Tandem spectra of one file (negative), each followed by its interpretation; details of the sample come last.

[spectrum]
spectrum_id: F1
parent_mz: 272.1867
74.0245|70 C2H4NO2-
130.0508|100 C5H8NO3-
272.1866|31 precursor
Annotation: A weak lead: FA 12:0;O amide of glycine, C14H27NO4, [M-H]-.

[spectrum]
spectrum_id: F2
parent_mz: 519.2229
431.2073|100 C24H31O7- loss of C3H4O3
473.2269|80
Annotation: Best ion formula, uncertain: C27H35O10-.

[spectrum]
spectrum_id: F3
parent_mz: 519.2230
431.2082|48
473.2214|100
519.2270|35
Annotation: Best ion formula, uncertain: C27H35O10-.

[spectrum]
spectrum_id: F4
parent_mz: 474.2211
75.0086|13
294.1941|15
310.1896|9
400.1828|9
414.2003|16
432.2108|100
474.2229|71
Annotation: Ion formula C26H33O8-; adduct and structure open. The selected precursor is its M+1 isotope peak.

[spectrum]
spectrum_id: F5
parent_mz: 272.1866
74.0245|69 C2H4NO2-
130.0509|100 C5H8NO3-
272.1868|28 precursor
Annotation: A weak lead: FA 12:0;O amide of glycine, C14H27NO4, [M-H]-.

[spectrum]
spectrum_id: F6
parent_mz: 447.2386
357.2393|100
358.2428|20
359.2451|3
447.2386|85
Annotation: Best ion formula, uncertain: C25H35O7-. Some main peaks are unassigned, so the spectrum may be mixed.

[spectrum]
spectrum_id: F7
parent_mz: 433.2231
75.0087|33 C2H3O3-
150.0687|11 C9H10O2-•
152.9959|11
194.0586|51 C10H10O4-•
229.1602|3 C16H21O-
287.2017|12 C19H27O2-
315.1968|20 C20H27O3-
331.1912|7 C20H27O4-
357.2084|4
359.1869|6 C21H27O5- loss of C3H6O2
389.2713|6
391.2157|14
397.1296|8
401.1955|4
433.2226|100 precursor
Annotation: Best ion formula, uncertain: C24H33O7-.

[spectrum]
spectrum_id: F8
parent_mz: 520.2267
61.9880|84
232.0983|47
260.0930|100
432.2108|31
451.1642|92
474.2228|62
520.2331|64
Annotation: Best ion formula, uncertain: C27H35O10-. The selected precursor is its M+1 isotope peak.

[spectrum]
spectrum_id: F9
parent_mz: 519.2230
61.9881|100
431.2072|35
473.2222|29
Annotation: Ion formula C27H35O10-; adduct and structure open. This ion alone may not settle the call. Some main peaks are unassigned, so the spectrum may be mixed.

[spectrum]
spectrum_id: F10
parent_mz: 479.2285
75.0087|72 C2H3O3-
433.2234|100 C24H33O7- loss of CH2O2
Annotation: Ion formula C25H35O9-; adduct and structure open. Likely class: Prenol lipids.

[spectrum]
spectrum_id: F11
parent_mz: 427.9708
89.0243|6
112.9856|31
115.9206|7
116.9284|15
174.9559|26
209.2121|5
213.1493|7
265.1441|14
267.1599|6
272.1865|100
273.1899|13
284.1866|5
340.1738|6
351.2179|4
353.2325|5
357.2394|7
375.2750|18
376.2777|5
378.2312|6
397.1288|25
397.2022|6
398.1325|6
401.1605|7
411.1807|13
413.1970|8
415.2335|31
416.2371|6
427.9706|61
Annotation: Likely inorganic or metal-containing ion. This scan alone may not settle the call.

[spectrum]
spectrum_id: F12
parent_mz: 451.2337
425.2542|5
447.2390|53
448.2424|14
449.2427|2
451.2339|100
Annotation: Ion formula C24H35O8-; adduct and structure open. This scan alone may not settle the call.

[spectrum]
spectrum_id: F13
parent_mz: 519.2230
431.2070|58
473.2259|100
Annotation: Best ion formula, uncertain: C27H35O10-. Some main peaks are unassigned, so the spectrum may be mixed.

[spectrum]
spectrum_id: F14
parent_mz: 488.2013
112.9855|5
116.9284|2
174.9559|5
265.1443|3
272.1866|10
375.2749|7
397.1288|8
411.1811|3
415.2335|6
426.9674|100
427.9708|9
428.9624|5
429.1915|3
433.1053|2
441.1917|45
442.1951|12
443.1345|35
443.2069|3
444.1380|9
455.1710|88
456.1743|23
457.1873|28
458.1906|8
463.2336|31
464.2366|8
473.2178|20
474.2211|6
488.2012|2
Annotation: Best ion formula, uncertain: C26H31O9-. The selected precursor is its M+1 isotope peak.

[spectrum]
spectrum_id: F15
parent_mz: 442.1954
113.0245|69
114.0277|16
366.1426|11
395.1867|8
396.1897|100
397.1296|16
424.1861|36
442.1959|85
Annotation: Ion formula C25H29O7-; adduct and structure open. The selected precursor is its M+1 isotope peak.

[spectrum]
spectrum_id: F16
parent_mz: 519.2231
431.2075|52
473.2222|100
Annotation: Best ion formula, uncertain: C27H35O10-.

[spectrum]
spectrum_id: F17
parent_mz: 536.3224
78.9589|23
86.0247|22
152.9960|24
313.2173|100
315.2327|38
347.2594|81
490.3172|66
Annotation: Mass differences fit CH2O2 to 490.3172. Small ions: 86.0247 C3H4NO2-.

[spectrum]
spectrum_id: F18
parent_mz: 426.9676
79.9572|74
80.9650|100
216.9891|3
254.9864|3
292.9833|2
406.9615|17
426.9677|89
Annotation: Likely inorganic or metal-containing ion.

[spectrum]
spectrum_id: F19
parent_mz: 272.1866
74.0246|100 C2H4NO2-
86.0612|3
130.0509|53 C5H8NO3-
272.1866|14 precursor
Annotation: A weak lead: FA 12:0;O amide of glycine, C14H27NO4, [M-H]-.
